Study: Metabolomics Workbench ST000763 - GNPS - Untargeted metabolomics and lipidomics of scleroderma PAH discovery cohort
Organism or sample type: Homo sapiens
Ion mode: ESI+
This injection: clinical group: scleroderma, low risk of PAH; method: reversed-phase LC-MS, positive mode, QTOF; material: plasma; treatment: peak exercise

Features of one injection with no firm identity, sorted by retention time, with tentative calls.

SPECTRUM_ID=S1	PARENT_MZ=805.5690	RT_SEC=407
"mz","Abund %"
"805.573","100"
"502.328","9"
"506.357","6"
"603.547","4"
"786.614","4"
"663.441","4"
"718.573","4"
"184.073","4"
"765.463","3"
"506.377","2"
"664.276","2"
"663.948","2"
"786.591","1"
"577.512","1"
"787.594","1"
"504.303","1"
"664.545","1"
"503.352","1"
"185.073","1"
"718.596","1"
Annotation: Tentative composition C42H82N2O10P+.

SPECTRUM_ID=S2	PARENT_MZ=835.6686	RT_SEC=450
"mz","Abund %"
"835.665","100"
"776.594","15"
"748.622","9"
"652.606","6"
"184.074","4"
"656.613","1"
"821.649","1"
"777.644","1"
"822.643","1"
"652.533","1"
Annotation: Tentatively the lipid SM 42:2;O2 (C47H93N2O6P, [M+Na]+).
Fragment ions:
- 776.594: C44H84NNaO6P+ (C3H9N lost)
- 821.649: C46H91N2NaO6P+ (CH2 lost)
- 835.665: precursor

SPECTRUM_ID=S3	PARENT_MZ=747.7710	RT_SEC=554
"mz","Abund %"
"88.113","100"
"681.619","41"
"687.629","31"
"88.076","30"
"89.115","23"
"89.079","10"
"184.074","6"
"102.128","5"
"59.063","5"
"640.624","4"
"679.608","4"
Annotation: Small ions: 88.113 C5H14N+, 88.076 C4H10NO+.

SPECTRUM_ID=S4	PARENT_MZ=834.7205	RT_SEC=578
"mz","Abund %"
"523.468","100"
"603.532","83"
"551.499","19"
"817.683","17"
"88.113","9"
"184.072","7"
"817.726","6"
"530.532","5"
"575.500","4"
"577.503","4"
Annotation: Tentative composition C51H96NO7+.

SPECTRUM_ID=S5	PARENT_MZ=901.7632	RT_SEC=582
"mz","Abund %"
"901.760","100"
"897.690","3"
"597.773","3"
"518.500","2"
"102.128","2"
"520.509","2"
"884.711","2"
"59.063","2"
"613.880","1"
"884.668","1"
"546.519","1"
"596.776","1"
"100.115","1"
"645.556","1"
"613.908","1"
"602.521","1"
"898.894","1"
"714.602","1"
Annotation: Tentative composition C55H101N2O7+. Another ion of the same compound would help confirm this.

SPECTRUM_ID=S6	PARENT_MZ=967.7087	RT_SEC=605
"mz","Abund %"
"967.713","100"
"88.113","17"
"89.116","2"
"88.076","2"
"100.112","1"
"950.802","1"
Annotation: Small ions: 100.112 C6H14N+, 88.113 C5H14N+, 88.076 C4H10NO+.

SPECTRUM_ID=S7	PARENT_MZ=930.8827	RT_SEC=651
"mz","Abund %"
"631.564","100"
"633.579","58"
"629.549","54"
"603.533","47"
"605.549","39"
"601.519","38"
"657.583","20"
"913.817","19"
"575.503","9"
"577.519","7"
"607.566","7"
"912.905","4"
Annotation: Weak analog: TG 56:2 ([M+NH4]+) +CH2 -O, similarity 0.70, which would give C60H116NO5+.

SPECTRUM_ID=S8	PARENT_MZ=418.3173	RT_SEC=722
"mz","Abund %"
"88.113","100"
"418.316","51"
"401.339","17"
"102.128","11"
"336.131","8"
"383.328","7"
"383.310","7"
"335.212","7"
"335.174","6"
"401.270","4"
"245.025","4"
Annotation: Ranked ion formulas (unconfirmed): C22H44NO6+ 0.12. Small ions: 102.128 C6H16N+, 88.113 C5H14N+.

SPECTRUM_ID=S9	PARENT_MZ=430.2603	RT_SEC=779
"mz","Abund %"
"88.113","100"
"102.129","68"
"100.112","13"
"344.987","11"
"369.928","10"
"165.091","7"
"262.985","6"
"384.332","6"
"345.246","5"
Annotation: Ranked ion formulas (unconfirmed): C25H36NO5+ 0.32. Small ions: 102.129 C6H16N+, 100.112 C6H14N+, 88.113 C5H14N+.

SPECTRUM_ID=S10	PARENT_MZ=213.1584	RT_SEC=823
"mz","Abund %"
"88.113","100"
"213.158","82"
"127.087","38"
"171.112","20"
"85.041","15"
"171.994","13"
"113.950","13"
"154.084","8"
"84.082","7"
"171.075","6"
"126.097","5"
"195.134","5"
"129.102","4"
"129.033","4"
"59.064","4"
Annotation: Neutral losses: C3H6 to 171.112. Small ions: 88.113 C5H14N+.

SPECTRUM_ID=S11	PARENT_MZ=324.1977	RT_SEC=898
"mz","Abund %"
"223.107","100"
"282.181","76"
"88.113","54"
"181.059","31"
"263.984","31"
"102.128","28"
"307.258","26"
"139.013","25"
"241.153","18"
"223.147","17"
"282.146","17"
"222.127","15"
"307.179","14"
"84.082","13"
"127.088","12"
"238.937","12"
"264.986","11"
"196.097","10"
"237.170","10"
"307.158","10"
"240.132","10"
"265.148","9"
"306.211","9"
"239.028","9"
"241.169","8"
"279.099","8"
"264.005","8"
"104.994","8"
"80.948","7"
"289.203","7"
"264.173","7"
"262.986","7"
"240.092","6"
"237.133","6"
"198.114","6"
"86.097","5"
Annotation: Small ions: 102.128 C6H16N+, 88.113 C5H14N+, 86.097 C5H12N+, 84.082 C5H10N+.

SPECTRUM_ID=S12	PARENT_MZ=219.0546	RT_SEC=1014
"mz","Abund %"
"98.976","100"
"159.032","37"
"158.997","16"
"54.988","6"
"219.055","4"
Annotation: Reads as metal adduct ion.

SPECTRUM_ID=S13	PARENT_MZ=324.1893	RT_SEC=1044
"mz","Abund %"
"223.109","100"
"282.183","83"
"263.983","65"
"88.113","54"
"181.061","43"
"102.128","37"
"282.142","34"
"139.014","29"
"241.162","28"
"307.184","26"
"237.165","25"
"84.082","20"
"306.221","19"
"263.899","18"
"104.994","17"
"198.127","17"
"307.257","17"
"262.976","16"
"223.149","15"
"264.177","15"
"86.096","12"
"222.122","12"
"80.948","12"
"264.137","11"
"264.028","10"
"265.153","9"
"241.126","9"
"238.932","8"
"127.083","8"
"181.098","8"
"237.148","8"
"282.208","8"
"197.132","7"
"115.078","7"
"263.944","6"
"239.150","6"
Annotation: Neutral losses: C3H6 to 282.142. Small ions: 102.128 C6H16N+, 88.113 C5H14N+, 86.096 C5H12N+.

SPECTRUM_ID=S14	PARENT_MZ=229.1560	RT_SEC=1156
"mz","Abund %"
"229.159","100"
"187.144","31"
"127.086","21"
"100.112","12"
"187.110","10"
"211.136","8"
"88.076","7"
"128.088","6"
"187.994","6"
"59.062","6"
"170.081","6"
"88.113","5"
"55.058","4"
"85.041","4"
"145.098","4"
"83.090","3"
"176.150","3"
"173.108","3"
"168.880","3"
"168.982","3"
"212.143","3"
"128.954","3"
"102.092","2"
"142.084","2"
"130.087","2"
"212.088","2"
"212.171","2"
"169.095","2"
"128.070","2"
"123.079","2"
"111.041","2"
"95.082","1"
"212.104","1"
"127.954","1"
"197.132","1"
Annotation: Ranked ion formulas (unconfirmed): C11H21N2O3+ 0.10. Neutral losses: C3H6 to 187.110. Small ions: 173.108 C11H13N2+, 130.087 C6H12NO2+, 102.092 C5H12NO+, 100.112 C6H14N+, 88.113 C5H14N+, 88.076 C4H10NO+.
